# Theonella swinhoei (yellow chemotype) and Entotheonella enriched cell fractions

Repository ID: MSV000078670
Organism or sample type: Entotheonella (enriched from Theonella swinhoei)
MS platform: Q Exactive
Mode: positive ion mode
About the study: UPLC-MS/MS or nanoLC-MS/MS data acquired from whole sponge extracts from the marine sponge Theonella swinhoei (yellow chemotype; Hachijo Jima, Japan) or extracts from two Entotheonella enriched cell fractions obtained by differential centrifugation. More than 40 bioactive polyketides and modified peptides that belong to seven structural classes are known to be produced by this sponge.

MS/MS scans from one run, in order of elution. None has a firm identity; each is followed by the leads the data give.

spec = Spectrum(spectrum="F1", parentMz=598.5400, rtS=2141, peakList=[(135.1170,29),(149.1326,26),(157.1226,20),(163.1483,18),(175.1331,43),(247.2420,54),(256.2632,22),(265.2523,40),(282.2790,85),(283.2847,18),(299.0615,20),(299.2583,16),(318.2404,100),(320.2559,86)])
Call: Low-mass fragments fit 163.1483 C12H19+, 149.1326 C11H17+, 135.1170 C10H15+. No confident formula. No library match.

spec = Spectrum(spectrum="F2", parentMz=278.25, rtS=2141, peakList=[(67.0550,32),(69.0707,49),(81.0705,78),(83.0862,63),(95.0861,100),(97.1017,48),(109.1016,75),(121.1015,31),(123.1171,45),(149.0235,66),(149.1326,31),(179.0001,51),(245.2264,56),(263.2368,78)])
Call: Low-mass fragments fit 123.1171 C9H15+, 121.1015 C9H13+, 109.1016 C8H13+, 97.1017 C7H13+, 95.0861 C7H11+, 83.0862 C6H11+, 81.0705 C6H9+, 69.0707 C5H9+, 67.0550 C5H7+. No confident formula. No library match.

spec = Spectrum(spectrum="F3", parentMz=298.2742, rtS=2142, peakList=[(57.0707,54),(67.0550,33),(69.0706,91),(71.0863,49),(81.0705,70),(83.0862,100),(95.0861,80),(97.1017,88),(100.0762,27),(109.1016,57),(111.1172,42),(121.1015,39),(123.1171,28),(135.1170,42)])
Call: Low-mass fragments fit 123.1171 C9H15+, 111.1172 C8H15+, 109.1016 C8H13+, 100.0762 C5H10NO+, 97.1017 C7H13+, 95.0861 C7H11+, 83.0862 C6H11+, 81.0705 C6H9+, 71.0863 C5H11+, 69.0706 C5H9+, 67.0550 C5H7+, 57.0707 C4H9+. No confident formula. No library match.

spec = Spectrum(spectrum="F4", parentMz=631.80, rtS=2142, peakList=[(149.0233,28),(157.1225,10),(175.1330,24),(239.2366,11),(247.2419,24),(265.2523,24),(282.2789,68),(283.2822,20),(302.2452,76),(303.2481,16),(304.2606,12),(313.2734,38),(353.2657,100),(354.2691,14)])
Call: No confident formula. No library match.

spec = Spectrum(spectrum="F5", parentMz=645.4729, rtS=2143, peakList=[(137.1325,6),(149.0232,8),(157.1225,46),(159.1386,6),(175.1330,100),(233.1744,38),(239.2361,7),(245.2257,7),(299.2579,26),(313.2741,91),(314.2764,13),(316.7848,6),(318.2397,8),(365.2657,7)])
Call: Low-mass fragments fit 159.1386 C9H19O2+, 137.1325 C10H17+. No confident formula. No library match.

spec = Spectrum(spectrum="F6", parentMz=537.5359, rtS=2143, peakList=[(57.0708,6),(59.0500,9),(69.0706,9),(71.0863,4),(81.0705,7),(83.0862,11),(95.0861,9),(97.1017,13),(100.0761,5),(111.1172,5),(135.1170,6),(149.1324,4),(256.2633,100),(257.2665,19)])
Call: Low-mass fragments fit 135.1170 C10H15+, 97.1017 C7H13+, 95.0861 C7H11+, 83.0862 C6H11+, 81.0705 C6H9+, 69.0706 C5H9+, 59.0500 C3H7O+. No confident formula. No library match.

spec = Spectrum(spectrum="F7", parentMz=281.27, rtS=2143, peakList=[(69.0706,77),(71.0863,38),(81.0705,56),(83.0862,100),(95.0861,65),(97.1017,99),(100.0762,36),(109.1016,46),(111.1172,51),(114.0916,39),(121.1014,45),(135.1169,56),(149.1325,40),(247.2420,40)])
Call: Low-mass fragments fit 81.0705 C6H9+, 71.0863 C5H11+, 69.0706 C5H9+. No confident formula. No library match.

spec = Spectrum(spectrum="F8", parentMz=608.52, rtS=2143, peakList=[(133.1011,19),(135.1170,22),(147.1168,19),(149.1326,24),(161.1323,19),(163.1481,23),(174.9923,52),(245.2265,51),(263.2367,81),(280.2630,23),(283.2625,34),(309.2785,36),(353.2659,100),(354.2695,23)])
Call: Low-mass fragments fit 149.1326 C11H17+, 135.1170 C10H15+. No confident formula. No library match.

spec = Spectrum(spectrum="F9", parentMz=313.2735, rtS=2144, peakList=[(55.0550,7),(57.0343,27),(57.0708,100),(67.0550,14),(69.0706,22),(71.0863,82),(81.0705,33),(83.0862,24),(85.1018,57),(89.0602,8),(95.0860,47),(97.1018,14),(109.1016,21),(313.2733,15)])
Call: Low-mass fragments fit 109.1016 C8H13+, 97.1018 C7H13+, 95.0860 C7H11+, 89.0602 C4H9O2+, 85.1018 C6H13+, 83.0862 C6H11+, 81.0705 C6H9+, 71.0863 C5H11+, 69.0706 C5H9+, 67.0550 C5H7+, 57.0343 C3H5O+, 55.0550 C4H7+. No confident formula. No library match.

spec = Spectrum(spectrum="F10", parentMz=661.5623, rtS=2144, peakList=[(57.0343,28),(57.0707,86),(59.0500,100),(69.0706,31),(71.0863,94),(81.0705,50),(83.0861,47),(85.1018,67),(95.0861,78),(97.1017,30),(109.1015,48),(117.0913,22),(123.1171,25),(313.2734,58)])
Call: Low-mass fragments fit 123.1171 C9H15+, 117.0913 C6H13O2+, 109.1015 C8H13+, 97.1017 C7H13+, 95.0861 C7H11+, 85.1018 C6H13+, 83.0861 C6H11+, 81.0705 C6H9+, 71.0863 C5H11+, 69.0706 C5H9+, 59.0500 C3H7O+, 57.0343 C3H5O+. No confident formula. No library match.

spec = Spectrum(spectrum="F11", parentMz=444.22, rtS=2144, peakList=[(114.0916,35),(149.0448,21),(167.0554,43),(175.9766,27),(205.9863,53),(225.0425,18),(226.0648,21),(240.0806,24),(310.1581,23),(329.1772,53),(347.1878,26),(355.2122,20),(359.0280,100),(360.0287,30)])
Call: Low-mass fragments fit 114.0916 C6H12NO+. No confident formula. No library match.

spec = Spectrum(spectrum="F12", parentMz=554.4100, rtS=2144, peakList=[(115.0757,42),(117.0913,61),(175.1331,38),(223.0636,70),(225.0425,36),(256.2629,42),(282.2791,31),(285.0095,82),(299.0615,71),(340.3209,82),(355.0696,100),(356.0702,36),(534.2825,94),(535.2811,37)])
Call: Low-mass fragments fit 117.0913 C6H13O2+, 115.0757 C6H11O2+. No confident formula. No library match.

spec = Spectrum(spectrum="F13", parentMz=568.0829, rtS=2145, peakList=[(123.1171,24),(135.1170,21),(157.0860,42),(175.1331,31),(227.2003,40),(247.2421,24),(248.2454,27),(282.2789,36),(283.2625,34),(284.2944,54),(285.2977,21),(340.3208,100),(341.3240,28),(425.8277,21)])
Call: Low-mass fragments fit 135.1170 C10H15+, 123.1171 C9H15+. No confident formula. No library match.

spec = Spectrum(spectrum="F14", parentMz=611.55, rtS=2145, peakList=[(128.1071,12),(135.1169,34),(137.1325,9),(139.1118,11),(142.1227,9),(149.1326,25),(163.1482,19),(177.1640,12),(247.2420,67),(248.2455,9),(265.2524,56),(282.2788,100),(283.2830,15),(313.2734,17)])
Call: Low-mass fragments fit 149.1326 C11H17+, 137.1325 C10H17+, 135.1169 C10H15+. No confident formula. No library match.

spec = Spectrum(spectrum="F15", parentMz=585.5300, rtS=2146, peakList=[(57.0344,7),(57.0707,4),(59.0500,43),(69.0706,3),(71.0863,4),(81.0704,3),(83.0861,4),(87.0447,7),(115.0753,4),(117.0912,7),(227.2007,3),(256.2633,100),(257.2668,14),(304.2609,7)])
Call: Low-mass fragments fit 117.0912 C6H13O2+, 87.0447 C4H7O2+, 59.0500 C3H7O+. No confident formula. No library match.
